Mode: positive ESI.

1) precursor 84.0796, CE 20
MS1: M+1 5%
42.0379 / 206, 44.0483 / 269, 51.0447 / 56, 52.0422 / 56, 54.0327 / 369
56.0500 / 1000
Best ion formula, uncertain: C5H10N+. May be an in-source fragment. RT = 4.8 min.
Peak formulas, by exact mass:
  56.0500 C3H6N+ (C2H4 lost)
  54.0327 C3H4N+ (C2H6 lost)
  44.0483 C2H6N+ (C3H4 lost)

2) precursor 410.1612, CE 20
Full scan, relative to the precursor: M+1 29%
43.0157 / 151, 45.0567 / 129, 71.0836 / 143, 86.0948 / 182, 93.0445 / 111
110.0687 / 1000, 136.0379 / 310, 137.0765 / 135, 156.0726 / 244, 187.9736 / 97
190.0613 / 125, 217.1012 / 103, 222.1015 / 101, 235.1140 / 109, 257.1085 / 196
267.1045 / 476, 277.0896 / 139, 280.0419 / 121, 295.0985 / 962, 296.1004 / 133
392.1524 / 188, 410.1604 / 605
C17H24N5O7+; most likely C17H23N5O7 as [M+H]+. No structure assigned. A better scan would help confirm this. RT = 4.8 min.
Possible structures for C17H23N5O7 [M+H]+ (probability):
  CC(=O)NC(CC(=O)O)C(=O)NC(Cc1cnc[nH]1)C(=O)N1CCCC1C(=O)O (in silico): 0.15
  none of these: 0.85
Peak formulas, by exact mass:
  410.1604 precursor
  392.1524 C17H22N5O6+ (H2O lost)
  280.0419 C12H10NO7+ (C5H14N4 lost)
  277.0896 C12H13N4O4+ (C5H11NO3 lost)
  257.1085 C6H17N4O7+ (C11H7N lost)
  235.1140 C10H19O6+ (C7H5N5O lost)
  222.1015 C14H12N3+ (C3H12N2O7 lost)
  190.0613 C9H8N3O2+
  136.0379 C7H6NO2+
  93.0445 C5H5N2+
  86.0948 C5H12N+
  71.0836 C5H11+

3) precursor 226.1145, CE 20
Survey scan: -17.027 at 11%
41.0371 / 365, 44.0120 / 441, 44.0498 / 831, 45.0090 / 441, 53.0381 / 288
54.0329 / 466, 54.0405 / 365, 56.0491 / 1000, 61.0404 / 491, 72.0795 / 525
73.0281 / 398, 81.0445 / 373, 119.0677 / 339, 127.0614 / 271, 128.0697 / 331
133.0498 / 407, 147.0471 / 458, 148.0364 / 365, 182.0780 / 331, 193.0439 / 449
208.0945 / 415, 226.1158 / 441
Small ions: 73.0281 C3H5O2+, 72.0795 C4H10N+, 56.0491 C3H6N+, 54.0329 C3H4N+, 44.0498 C2H6N+, 41.0371 C3H5+. Formula candidates: C11H14F2N3+ 0.19. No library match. RT = 4.8 min

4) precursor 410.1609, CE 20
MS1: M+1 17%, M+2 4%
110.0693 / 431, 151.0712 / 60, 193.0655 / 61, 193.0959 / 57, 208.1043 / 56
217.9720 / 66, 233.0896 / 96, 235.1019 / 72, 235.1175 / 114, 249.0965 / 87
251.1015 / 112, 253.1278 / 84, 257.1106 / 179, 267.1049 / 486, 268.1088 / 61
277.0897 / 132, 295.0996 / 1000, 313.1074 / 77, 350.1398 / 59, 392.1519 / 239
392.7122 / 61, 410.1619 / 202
C17H24N5O7+; most likely C17H23N5O7 as [M+H]+. No structure assigned. A better scan would help confirm this. RT = 4.8 min.
Possible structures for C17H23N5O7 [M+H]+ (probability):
  CC(=O)NC(CC(=O)O)C(=O)NC(Cc1cnc[nH]1)C(=O)N1CCCC1C(=O)O (in silico): 0.15
  none of these: 0.85
Peak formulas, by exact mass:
  410.1619 precursor
  392.1519 C17H22N5O6+ (H2O lost)
  295.0996 C12H15N4O5+ (C5H9NO2 lost)
  277.0897 C12H13N4O4+ (C5H11NO3 lost)
  251.1015 C12H15N2O4+ (C5H9N3O3 lost)
  235.1019 C7H15N4O5+ (C10H9NO2 lost)
  193.0959 C10H13N2O2+
  193.0655 C14H9O+
  151.0712 C4H11N2O4+
  110.0693 C5H8N3+

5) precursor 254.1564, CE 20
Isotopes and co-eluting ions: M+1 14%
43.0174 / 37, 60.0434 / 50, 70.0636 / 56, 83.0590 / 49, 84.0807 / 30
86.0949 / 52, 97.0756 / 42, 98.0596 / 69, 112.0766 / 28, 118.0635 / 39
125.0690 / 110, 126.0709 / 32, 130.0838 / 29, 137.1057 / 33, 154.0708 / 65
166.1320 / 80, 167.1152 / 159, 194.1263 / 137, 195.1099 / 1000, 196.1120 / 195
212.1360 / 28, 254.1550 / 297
C11H20N5O2+; most likely C11H19N5O2 as [M+H]+. No structure assigned. A better scan would help confirm this. RT = 4.8 min.
Possible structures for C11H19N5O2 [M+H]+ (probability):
  Verpacamide A, NC(N)=NCCCC1NC(=O)C2CCCN2C1=O: 0.48
  none of these: 0.52
Peak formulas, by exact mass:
  194.1263 C10H16N3O+ (CH4N2O lost)
  166.1320 C9H16N3+ (C2H4N2O2 lost)
  154.0708 C5H8N5O+ (C6H12O lost)
  98.0596 C5H8NO+ (C6H12N4O lost)
  97.0756 C5H9N2+ (C6H11N3O2 lost)
  86.0949 C5H12N+ (C6H8N4O2 lost)
  83.0590 C4H7N2+ (C7H13N3O2 lost)
  70.0636 C4H8N+ (C7H12N4O2 lost)
  60.0434 C2H6NO+ (C9H14N4O lost)

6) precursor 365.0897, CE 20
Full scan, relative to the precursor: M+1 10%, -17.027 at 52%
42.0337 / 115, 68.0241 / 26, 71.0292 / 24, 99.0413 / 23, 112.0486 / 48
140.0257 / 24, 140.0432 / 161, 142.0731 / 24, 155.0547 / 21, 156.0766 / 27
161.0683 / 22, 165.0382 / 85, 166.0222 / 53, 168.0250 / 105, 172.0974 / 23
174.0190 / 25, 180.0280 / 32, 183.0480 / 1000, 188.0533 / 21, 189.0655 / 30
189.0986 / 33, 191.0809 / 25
Possibly a dimer of the ion at 183.0480. Small ions: 166.0222 C6H4N3O3+, 42.0337 C2H4N+. Formula candidates: C15H17N4O5S+ 0.12. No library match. RT = 4.8 min

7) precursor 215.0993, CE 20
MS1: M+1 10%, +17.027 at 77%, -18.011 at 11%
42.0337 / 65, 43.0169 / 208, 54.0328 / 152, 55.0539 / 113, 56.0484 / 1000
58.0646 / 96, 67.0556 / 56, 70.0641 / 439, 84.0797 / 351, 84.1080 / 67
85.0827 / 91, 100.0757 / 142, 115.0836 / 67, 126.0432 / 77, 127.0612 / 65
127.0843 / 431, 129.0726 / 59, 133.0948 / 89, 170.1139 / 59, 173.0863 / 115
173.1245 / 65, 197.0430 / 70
Best ion formula, uncertain: C9H15N2O4+. Another ion of the same compound would help confirm this. RT = 4.8 min.
Peak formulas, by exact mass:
  133.0948 C5H13N2O2+ (C4H2O2 lost)
  127.0843 C6H11N2O+ (C3H4O3 lost)
  100.0757 C5H10NO+ (C4H5NO3 lost)
  84.0797 C5H10N+ (C4H5NO4 lost)
  70.0641 C4H8N+ (C5H7NO4 lost)
  67.0556 C5H7+ (C4H8N2O4 lost)
  58.0646 C3H8N+ (C6H7NO4 lost)
  56.0484 C3H6N+ (C6H9NO4 lost)
  55.0539 C4H7+ (C5H8N2O4 lost)
  54.0328 C3H4N+ (C6H11NO4 lost)
  43.0169 C2H3O+ (C7H12N2O3 lost)
  42.0337 C2H4N+ (C7H11NO4 lost)

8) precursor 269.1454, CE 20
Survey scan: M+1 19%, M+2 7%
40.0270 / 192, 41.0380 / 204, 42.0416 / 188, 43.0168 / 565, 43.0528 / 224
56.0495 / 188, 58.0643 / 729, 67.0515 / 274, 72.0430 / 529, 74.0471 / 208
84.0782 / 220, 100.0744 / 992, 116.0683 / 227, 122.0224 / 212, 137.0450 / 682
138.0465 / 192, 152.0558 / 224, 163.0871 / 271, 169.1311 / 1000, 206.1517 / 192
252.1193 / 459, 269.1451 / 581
Losses from the precursor: NH3 to 252.1193. Formula candidates: C13H21N2O4+ 0.53. The first would be C13H20N2O4 as [M+H]+. Assuming C13H21N2O4+: fragments: 252.1193 C13H18NO4+, 169.1311 C9H17N2O+, 163.0871 C9H11N2O+, 122.0224 C6H4NO2+, 116.0683 C5H10NO2+, 100.0744 C5H10NO+, 72.0430 C3H6NO+, 58.0643 C3H8N+, 56.0495 C3H6N+, 43.0528 C3H7+, 43.0168 C2H3O+, 41.0380 C3H5+. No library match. RT = 4.8 min

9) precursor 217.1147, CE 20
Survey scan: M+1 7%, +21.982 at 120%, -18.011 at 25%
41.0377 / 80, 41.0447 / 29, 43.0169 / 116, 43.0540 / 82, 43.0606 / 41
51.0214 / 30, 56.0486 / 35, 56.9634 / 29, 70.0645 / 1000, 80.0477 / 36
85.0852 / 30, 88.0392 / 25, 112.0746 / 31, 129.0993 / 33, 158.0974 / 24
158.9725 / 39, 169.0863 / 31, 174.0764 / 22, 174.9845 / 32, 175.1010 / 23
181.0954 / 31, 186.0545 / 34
Likely 2,5-Bis(acetylamino)pentanoic acid, CC(=O)NCCCC(NC(C)=O)C(=O)O (C9H16N2O4, [M+H]+). A better scan would help confirm this. RT = 4.8 min.
Possible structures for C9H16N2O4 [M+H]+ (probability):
  2,5-Bis(acetylamino)pentanoic acid, CC(=O)NCCCC(NC(C)=O)C(=O)O: 0.77
  none of these: 0.23
Peak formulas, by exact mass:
  70.0645 C4H8N+ (C5H9NO4 lost)
  43.0540 C3H7+ (C6H10N2O4 lost)
  43.0169 C2H3O+ (C7H14N2O3 lost)
  41.0377 C3H5+ (C6H12N2O4 lost)

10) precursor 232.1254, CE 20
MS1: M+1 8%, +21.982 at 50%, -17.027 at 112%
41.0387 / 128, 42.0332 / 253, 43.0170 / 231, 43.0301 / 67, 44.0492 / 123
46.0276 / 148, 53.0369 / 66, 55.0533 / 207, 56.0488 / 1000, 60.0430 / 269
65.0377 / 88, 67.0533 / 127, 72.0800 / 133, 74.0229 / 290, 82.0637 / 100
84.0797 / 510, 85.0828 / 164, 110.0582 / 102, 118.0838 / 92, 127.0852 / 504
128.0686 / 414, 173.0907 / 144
[M+H]+ of C9H17N3O4; a weak lead is N-acetylhomocitrulline, CC(=O)NC(CCCCNC(N)=O)C(=O)O or something close to it. RT = 4.8 min.
Possible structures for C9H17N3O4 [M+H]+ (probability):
  N-acetylhomocitrulline, CC(=O)NC(CCCCNC(N)=O)C(=O)O: 0.41
  CC(=O)NC(=O)NCCCCC(N)C(=O)O (in silico): 0.04
  none of these: 0.55
Peak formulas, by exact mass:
  173.0907 C7H13N2O3+ (C2H5NO lost)
  128.0686 C6H10NO2+ (C3H8N2O2 lost)
  127.0852 C6H11N2O+ (C3H7NO3 lost)
  118.0838 C5H12NO2+ (C4H6N2O2 lost)
  110.0582 C6H8NO+ (C3H10N2O3 lost)
  84.0797 C5H10N+ (C4H8N2O4 lost)
  82.0637 C5H8N+ (C4H10N2O4 lost)
  74.0229 C2H4NO2+ (C7H14N2O2 lost)
  72.0800 C4H10N+ (C5H8N2O4 lost)
  67.0533 C5H7+ (C4H11N3O4 lost)
  65.0377 C5H5+ (C4H13N3O4 lost)
  60.0430 C2H6NO+ (C7H12N2O3 lost)
  56.0488 C3H6N+ (C6H12N2O4 lost)
  55.0533 C4H7+ (C5H11N3O4 lost)
  53.0369 C4H5+ (C5H13N3O4 lost)
  46.0276 CH4NO+ (C8H14N2O3 lost)
  44.0492 C2H6N+ (C7H12N2O4 lost)
  43.0170 C2H3O+ (C7H15N3O3 lost)
  42.0332 C2H4N+ (C7H14N2O4 lost)
  41.0387 C3H5+ (C6H13N3O4 lost)

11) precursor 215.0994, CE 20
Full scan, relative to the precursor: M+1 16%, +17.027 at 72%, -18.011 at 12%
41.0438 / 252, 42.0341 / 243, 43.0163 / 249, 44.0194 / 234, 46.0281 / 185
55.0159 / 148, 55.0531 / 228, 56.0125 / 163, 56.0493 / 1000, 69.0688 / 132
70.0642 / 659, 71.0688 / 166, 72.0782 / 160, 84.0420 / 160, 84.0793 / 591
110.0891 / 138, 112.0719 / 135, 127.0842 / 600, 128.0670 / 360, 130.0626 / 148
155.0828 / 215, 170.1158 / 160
Small ions: 84.0793 C5H10N+, 70.0642 C4H8N+, 69.0688 C5H9+, 56.0493 C3H6N+, 55.0531 C4H7+, 55.0159 C3H3O+, 43.0163 C2H3O+, 42.0341 C2H4N+. Formula: undetermined. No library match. RT = 4.8 min

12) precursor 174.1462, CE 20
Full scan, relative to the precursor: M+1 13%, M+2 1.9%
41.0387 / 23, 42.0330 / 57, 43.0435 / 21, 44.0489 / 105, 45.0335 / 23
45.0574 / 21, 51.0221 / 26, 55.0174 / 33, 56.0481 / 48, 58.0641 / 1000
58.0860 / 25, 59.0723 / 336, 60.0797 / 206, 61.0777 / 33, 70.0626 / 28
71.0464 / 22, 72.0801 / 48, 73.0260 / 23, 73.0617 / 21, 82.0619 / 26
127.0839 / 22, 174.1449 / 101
C9H20NO2+; most likely C9H19NO2 as [M+H]+. No structure assigned. RT = 4.8 min.
Possible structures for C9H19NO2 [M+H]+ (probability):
  [(1S)-1-carboxy-3-methylbutyl]-trimethylazanium, CC(C)CC(C(=O)[O-])[N+](C)(C)C: 0.25
  1-carboxypentyl(trimethyl)azanium, CCCCC(C(=O)[O-])[N+](C)(C)C (in silico): 0.03
  none of these: 0.72
Peak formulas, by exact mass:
  72.0801 C4H10N+ (C5H10O2 lost)
  60.0797 C3H10N+ (C6H10O2 lost)
  58.0641 C3H8N+ (C6H12O2 lost)
  56.0481 C3H6N+ (C6H14O2 lost)
  44.0489 C2H6N+ (C7H14O2 lost)
  42.0330 C2H4N+ (C7H16O2 lost)

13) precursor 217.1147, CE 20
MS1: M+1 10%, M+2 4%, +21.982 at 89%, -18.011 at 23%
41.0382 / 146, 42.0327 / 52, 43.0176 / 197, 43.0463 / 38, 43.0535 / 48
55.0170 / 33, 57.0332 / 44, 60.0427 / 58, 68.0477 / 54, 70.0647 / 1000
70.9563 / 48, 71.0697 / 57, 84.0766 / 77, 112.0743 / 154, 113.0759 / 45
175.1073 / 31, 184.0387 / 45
Small ions: 60.0427 C2H6NO+, 42.0327 C2H4N+. Formula candidates: C9H17N2O4+ 0.33. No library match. RT = 4.8 min

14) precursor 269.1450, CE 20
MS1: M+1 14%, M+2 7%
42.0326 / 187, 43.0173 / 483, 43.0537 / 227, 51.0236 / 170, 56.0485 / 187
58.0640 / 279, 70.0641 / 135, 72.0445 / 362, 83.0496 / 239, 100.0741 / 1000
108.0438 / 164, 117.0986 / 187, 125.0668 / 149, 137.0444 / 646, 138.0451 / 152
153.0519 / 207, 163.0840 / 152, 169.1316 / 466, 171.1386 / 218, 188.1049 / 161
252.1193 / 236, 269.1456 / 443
Losses from the precursor: NH3 to 252.1193. Small ions: 72.0445 C3H6NO+, 70.0641 C4H8N+, 58.0640 C3H8N+, 56.0485 C3H6N+, 51.0236 C4H3+, 43.0537 C3H7+, 43.0173 C2H3O+, 42.0326 C2H4N+. Formula: undetermined. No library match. RT = 4.8 min

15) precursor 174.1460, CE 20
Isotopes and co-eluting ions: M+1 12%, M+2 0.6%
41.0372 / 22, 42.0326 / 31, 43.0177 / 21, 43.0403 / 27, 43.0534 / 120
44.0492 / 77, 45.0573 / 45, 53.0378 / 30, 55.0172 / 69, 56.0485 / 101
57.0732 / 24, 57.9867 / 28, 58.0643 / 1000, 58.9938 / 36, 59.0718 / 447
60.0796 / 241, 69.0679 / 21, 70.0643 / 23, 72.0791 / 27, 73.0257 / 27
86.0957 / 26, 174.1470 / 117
C9H20NO2+; most likely C9H19NO2 as [M+H]+. No structure assigned. RT = 4.8 min.
Possible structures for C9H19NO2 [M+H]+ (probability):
  [(1S)-1-carboxy-3-methylbutyl]-trimethylazanium, CC(C)CC(C(=O)[O-])[N+](C)(C)C: 0.25
  1-carboxypentyl(trimethyl)azanium, CCCCC(C(=O)[O-])[N+](C)(C)C (in silico): 0.03
  none of these: 0.72
Peak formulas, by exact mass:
  174.1470 precursor
  60.0796 C3H10N+ (C6H10O2 lost)
  58.0643 C3H8N+ (C6H12O2 lost)
  56.0485 C3H6N+ (C6H14O2 lost)
  55.0172 C3H3O+ (C6H17NO lost)
  44.0492 C2H6N+ (C7H14O2 lost)
  43.0534 C3H7+ (C6H13NO2 lost)

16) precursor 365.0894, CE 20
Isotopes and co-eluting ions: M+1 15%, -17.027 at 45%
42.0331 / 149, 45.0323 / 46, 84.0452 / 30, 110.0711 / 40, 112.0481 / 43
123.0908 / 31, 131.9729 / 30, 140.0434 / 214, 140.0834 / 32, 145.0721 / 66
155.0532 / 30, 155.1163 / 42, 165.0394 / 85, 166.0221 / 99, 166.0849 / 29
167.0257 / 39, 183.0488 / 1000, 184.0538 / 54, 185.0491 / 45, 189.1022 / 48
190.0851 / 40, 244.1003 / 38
Possibly a dimer of the ion at 183.0488. Small ions: 166.0221 C6H4N3O3+, 42.0331 C2H4N+. Formula candidates: C15H17N4O5S+ 0.24. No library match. RT = 4.8 min

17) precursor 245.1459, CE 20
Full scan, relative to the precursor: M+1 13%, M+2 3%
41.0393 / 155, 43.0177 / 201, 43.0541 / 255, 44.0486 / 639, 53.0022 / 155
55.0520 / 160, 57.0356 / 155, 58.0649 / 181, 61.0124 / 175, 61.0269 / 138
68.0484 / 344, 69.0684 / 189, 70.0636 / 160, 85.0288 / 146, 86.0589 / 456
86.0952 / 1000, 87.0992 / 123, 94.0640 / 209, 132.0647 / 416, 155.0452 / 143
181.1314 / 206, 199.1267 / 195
C11H21N2O4+; most likely C11H20N2O4 as [M+H]+. No structure assigned. A better scan would help confirm this. RT = 4.8 min.
Possible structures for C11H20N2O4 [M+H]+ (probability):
  CC(C)CC(N)C(=O)N1CC(O)CC1C(=O)O: 0.22
  isoleucyl-hydroxyproline, CCC(C)C(N)C(=O)N1CC(O)CC1C(=O)O: 0.14
  none of these: 0.64
Peak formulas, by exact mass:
  181.1314 C10H17N2O+ (CH2O2 + H2O lost)
  132.0647 C5H10NO3+ (C6H11NO lost)
  94.0640 C6H8N+ (C5H13NO4 lost)
  86.0952 C5H12N+ (C6H9NO4 lost)
  86.0589 C4H8NO+ (C7H13NO3 lost)
  85.0288 C4H5O2+ (C7H16N2O2 lost)
  70.0636 C4H8N+ (C7H13NO4 lost)
  69.0684 C5H9+ (C6H12N2O4 lost)
  68.0484 C4H6N+ (C7H15NO4 lost)
  61.0269 C2H5O2+ (C9H16N2O2 lost)
  58.0649 C3H8N+ (C8H13NO4 lost)
  53.0022 C3HO+ (C8H20N2O3 lost)
  44.0486 C2H6N+
  43.0541 C3H7+
  43.0177 C2H3O+
  41.0393 C3H5+

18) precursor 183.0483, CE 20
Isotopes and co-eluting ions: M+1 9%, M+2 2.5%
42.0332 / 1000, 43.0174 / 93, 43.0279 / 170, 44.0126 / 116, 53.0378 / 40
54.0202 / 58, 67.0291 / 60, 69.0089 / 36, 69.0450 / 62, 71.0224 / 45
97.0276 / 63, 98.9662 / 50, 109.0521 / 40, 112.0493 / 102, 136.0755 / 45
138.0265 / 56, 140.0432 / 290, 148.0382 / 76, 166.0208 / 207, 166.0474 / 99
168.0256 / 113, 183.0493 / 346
[M+H]+ of C6H6N4O3; a weak lead is 7-Methyluric acid, Cn1c(=O)[nH]c2[nH]c(=O)[nH]c(=O)c21 or something close to it. RT = 4.8 min.
Possible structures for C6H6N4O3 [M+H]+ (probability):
  7-Methyluric acid, Cn1c(=O)[nH]c2[nH]c(=O)[nH]c(=O)c21: 0.32
  3-hydroxy-8-methyl-7H-purine-2,6-dione, Cc1nc2c([nH]1)c(=O)[nH]c(=O)n2O: 0.05
  5-methyl-3,7-dihydropurine-2,6,8-trione, CC12NC(=O)N=C1NC(=O)NC2=O: 0.04
  1-methyl-2,7-dihydropyrazolo[3,4-d]pyrimidine-3,4,6-trione, Cn1[nH]c(=O)c2c(=O)[nH]c(=O)[nH]c21: 0.03
  7-hydroxy-8-methyl-3H-purine-2,6-dione, Cc1nc2[nH]c(=O)[nH]c(=O)c2n1O: 0.03
  none of these: 0.53
Peak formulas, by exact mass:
  183.0493 precursor
  140.0432 C5H6N3O2+ (HNCO lost)
  112.0493 C4H6N3O+ (C2HNO2 lost)
  71.0224 C2H3N2O+ (C4H4N2O2 lost)
  69.0450 C3H5N2+ (C3H2N2O3 lost)
  67.0291 C3H3N2+ (C3H4N2O3 lost)
  53.0378 C4H5+ (C2H2N4O3 lost)
  44.0126 CH2NO+ (C5H5N3O2 lost)
  43.0174 C2H3O+ (C4H4N4O2 lost)
  42.0332 C2H4N+ (C4H3N3O3 lost)

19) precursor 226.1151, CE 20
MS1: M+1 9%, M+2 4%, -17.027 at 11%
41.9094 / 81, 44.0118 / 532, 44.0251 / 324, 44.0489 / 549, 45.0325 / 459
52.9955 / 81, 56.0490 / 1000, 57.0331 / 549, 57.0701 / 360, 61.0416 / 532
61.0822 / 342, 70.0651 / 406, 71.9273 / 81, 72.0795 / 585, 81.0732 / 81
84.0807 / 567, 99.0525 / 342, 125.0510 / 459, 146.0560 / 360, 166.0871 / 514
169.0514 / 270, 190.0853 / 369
Small ions: 84.0807 C5H10N+, 72.0795 C4H10N+, 70.0651 C4H8N+, 57.0701 C4H9+, 57.0331 C3H5O+, 56.0490 C3H6N+, 45.0325 C2H5O+, 44.0489 C2H6N+. Formula: undetermined. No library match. RT = 4.8 min

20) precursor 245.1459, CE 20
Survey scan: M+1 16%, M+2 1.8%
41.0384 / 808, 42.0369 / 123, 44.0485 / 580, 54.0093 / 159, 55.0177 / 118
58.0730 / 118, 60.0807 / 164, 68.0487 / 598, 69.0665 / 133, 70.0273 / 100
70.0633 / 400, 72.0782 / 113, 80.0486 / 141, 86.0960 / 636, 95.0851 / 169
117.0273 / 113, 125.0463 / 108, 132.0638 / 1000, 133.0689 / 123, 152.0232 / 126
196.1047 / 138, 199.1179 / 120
C11H21N2O4+; most likely C11H20N2O4 as [M+H]+. No structure assigned. A better scan would help confirm this. RT = 4.8 min.
Possible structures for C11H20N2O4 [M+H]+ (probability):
  CC(C)CC(N)C(=O)N1CC(O)CC1C(=O)O: 0.20
  isoleucyl-hydroxyproline, CCC(C)C(N)C(=O)N1CC(O)CC1C(=O)O: 0.12
  none of these: 0.68
Peak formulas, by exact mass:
  132.0638 C5H10NO3+ (C6H11NO lost)
  117.0273 C3H5N2O3+ (C8H16O lost)
  95.0851 C7H11+ (C4H10N2O4 lost)
  86.0960 C5H12N+ (C6H9NO4 lost)
  80.0486 C5H6N+ (C6H15NO4 lost)
  70.0633 C4H8N+ (C7H13NO4 lost)
  70.0273 C3H4NO+ (C8H17NO3 lost)
  68.0487 C4H6N+ (C7H15NO4 lost)
  60.0807 C3H10N+ (C8H11NO4 lost)
  55.0177 C3H3O+ (C8H18N2O3 lost)
  44.0485 C2H6N+
  41.0384 C3H5+

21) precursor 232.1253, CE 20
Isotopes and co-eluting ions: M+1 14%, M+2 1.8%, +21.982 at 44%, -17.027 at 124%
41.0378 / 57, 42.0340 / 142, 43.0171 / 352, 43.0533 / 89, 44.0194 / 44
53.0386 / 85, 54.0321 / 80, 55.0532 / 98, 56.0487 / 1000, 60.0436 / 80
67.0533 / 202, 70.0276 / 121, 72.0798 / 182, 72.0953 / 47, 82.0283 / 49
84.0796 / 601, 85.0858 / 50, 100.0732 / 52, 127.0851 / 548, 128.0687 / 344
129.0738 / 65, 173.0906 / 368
[M+H]+ of C9H17N3O4; a weak lead is N-acetylhomocitrulline, CC(=O)NC(CCCCNC(N)=O)C(=O)O or something close to it. Class: Carboxylic acids and derivatives. RT = 4.8 min.
Possible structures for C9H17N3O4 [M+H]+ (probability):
  N-acetylhomocitrulline, CC(=O)NC(CCCCNC(N)=O)C(=O)O: 0.41
  CC(=O)NC(=O)NCCCCC(N)C(=O)O (in silico): 0.04
  none of these: 0.55
Peak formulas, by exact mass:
  173.0906 C7H13N2O3+ (C2H5NO lost)
  128.0687 C6H10NO2+ (C3H8N2O2 lost)
  127.0851 C6H11N2O+ (C3H7NO3 lost)
  84.0796 C5H10N+ (C4H8N2O4 lost)
  82.0283 C4H4NO+ (C5H14N2O3 lost)
  72.0798 C4H10N+ (C5H8N2O4 lost)
  70.0276 C3H4NO+ (C6H14N2O3 lost)
  67.0533 C5H7+ (C4H11N3O4 lost)
  60.0436 C2H6NO+ (C7H12N2O3 lost)
  56.0487 C3H6N+ (C6H12N2O4 lost)
  55.0532 C4H7+ (C5H11N3O4 lost)
  54.0321 C3H4N+ (C6H14N2O4 lost)
  53.0386 C4H5+ (C5H13N3O4 lost)
  43.0533 C3H7+ (C6H11N3O4 lost)
  43.0171 C2H3O+ (C7H15N3O3 lost)
  42.0340 C2H4N+ (C7H14N2O4 lost)
  41.0378 C3H5+ (C6H13N3O4 lost)

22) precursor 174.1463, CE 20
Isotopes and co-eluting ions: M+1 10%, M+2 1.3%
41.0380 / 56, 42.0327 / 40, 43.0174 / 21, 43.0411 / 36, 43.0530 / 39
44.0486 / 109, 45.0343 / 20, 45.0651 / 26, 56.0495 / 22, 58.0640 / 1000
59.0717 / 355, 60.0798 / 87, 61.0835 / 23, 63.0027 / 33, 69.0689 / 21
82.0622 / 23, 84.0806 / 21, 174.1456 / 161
C9H20NO2+; most likely C9H19NO2 as [M+H]+. No structure assigned. RT = 4.8 min.
Possible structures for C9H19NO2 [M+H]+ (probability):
  [(1S)-1-carboxy-3-methylbutyl]-trimethylazanium, CC(C)CC(C(=O)[O-])[N+](C)(C)C: 0.25
  1-carboxypentyl(trimethyl)azanium, CCCCC(C(=O)[O-])[N+](C)(C)C (in silico): 0.03
  none of these: 0.72
Peak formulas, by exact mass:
  60.0798 C3H10N+ (C6H10O2 lost)
  58.0640 C3H8N+ (C6H12O2 lost)
  44.0486 C2H6N+ (C7H14O2 lost)
  42.0327 C2H4N+ (C7H16O2 lost)
  41.0380 C3H5+ (C6H15NO2 lost)

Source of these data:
Organism or sample type: Homo sapiens
Acquired on: Bruker TIMS tof MS
Preparation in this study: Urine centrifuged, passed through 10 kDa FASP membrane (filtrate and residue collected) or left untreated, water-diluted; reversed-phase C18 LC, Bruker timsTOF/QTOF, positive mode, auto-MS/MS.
Extract: untreated raw urine
Material: urine
Sample: factor: Metabolite peak Area; chromatography: Reversed phase; Bruker Intensity Solo 1.8 C18-2 (2.1 × 100 mm 1.8 μm 90 Å)
Data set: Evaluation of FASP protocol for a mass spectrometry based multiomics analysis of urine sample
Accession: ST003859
